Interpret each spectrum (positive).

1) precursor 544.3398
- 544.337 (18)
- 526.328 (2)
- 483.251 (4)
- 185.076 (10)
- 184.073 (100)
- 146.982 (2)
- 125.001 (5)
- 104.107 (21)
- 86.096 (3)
Probably LPC 20:4, C28H50NO7P, as [M+H]+. (p = 0.89). RT 409 s.
Fragment ions: m/z 104.107 C5H14NO+; m/z 125.001 C2H6O4P+; m/z 184.073 C5H15NO4P+; m/z 544.337 C28H51NO7P+ (precursor)

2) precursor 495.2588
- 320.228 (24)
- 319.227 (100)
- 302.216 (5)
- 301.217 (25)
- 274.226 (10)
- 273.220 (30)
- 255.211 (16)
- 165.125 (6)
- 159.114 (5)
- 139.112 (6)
Tentative composition C26H39O9+. (p = 0.62). RT 333 s.
Ranked candidates for C26H38O9 [M+H]+: CC12CCC3C(CCC4C(C)(C(=O)OC5OC(C(=O)O)C(O)C(O)C5O)CCCC34C)(CC1=O)C2 (in silico) (11%); other (89%)
Fragment ions: m/z 139.112 C9H15O+; m/z 255.211 C19H27+; m/z 301.217 C20H29O2+; m/z 319.227 C20H31O3+

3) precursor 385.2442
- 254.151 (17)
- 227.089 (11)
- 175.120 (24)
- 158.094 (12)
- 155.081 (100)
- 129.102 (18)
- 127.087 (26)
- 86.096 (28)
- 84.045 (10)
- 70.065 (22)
Tentative composition C18H33N4O5+. (p = 0.54). RT 203 s.
Fragment ions: m/z 70.065 C4H8N+; m/z 84.045 C4H6NO+; m/z 86.096 C5H12N+; m/z 127.087 C6H11N2O+; m/z 129.102 C6H13N2O+; m/z 155.081 C7H11N2O2+; m/z 227.089 C9H13N3O4+•

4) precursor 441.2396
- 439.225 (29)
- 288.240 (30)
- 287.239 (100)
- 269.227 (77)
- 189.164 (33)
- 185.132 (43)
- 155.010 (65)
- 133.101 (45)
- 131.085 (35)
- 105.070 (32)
Fragments with one fitting formula: 133.101 C10H13+, 131.085 C10H11+, 105.070 C8H9+. RT 450 s.

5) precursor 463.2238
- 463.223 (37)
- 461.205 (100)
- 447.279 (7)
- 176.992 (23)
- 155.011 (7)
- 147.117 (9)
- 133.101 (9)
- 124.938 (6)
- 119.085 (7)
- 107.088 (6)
Fragments with one fitting formula: 147.117 C11H15+, 133.101 C10H13+, 119.085 C9H11+. RT 452 s.

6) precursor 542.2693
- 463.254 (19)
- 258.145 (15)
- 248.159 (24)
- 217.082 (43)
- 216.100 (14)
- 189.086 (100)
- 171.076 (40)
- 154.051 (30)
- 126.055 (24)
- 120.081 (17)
Fragments with one fitting formula: 154.051 C7H8NO3+, 126.055 C6H8NO2+, 120.081 C8H10N+. Possible markers: 120.081 (phenylalanine immonium). RT 201 s.

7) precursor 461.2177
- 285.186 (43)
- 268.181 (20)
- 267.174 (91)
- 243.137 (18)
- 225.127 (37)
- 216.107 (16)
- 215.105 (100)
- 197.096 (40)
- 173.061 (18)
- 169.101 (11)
Ion C25H33O8+, likely [M+H]+ of C25H32O8; structure open. (p = 0.85). RT 338 s.
Fragment ions: m/z 169.101 C13H13+; m/z 197.096 C14H13O+; m/z 225.127 C16H17O+; m/z 243.137 C16H19O2+; m/z 267.174 C19H23O+; m/z 268.181 C19H24O+•; m/z 285.186 C19H25O2+

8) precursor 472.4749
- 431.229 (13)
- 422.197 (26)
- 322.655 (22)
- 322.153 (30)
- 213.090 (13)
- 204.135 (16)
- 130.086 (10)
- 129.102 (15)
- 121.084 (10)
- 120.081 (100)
Fragments with one fitting formula: 120.081 C8H10N+. Possible markers: 120.081 (phenylalanine immonium). RT 282 s.

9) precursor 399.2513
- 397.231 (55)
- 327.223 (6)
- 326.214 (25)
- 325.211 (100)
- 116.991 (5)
Tentative composition C18H40O7P+. Another ion of the same compound would help confirm this. RT 523 s.

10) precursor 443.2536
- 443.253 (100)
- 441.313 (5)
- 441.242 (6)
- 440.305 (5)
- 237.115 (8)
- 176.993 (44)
Tentative composition C21H41NaO6P+. Likely class: Glycerophospholipids. (p = 0.84). RT 536 s.
Fragment ions: m/z 176.993 C3H7NaO5P+; m/z 443.253 C21H41NaO6P+ (precursor)

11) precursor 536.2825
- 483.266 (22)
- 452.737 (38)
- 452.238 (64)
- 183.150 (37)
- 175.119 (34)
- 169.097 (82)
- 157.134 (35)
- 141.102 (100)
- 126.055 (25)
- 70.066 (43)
Fragments with one fitting formula: 157.134 C8H17N2O+, 126.055 C6H8NO2+, 70.066 C4H8N+. Possible markers: 70.066 (proline immonium). RT 196 s.

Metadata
Organism: Homo sapiens
Mass spectrometer: maXis
This injection: method: C18 reverse phase, positive ESI, Bruker maXis Impact HD; material: blood plasma; clinical group: healthy; extract: ethanol-water (9:1)
Dataset: U19 - HNRC Plasma HIV and Depression - Updated Project - ReDU
Repository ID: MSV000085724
